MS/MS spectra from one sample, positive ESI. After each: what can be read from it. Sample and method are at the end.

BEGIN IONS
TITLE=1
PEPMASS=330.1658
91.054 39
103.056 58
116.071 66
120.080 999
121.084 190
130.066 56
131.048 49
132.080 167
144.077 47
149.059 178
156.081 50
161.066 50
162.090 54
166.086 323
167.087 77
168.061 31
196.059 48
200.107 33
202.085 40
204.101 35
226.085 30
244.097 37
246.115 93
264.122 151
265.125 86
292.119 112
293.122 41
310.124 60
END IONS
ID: Low-mass fragments fit 166.086 C9H12NO2+, 120.080 C8H10N+, 116.071 C5H10NO2+. Ranked ion formulas (unconfirmed): C14H24N3O6+ (score 0.08, explains 49%). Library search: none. tR 0.5 min.

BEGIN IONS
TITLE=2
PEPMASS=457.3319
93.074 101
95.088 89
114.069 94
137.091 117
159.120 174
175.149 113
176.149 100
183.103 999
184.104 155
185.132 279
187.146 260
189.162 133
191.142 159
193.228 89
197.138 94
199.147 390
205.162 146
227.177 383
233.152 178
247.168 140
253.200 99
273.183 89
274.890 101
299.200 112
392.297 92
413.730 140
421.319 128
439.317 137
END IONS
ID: Ion formula C29H45O4+; adduct and structure open. This scan alone may not settle the call. tR 5.3 min.

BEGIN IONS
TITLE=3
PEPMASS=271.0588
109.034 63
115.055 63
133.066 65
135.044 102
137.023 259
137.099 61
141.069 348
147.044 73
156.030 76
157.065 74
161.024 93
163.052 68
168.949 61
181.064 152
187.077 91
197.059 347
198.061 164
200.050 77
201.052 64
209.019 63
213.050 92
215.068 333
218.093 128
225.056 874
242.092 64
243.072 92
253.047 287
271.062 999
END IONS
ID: Neutral losses: H2O to 253.047, C2H2O3 to 197.059. No confident formula. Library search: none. tR 3.5 min.

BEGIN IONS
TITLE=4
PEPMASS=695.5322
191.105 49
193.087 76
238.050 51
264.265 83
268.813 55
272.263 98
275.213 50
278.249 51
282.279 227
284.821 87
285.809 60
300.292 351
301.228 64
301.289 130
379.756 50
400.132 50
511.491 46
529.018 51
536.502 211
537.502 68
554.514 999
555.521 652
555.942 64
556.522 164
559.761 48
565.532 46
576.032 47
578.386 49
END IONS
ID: Neutral losses: C2H8NO4P to 554.514. Ranked ion formulas (unconfirmed): C36H76N2O8P+ (score 0.20, explains 65%). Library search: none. tR 9.1 min.

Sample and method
Organism or sample type: Mus musculus
Mass spectrometer: impact
Extract: methanol-water (1:1)
Material: caecum tissue
Health: colorectal cancer
Method: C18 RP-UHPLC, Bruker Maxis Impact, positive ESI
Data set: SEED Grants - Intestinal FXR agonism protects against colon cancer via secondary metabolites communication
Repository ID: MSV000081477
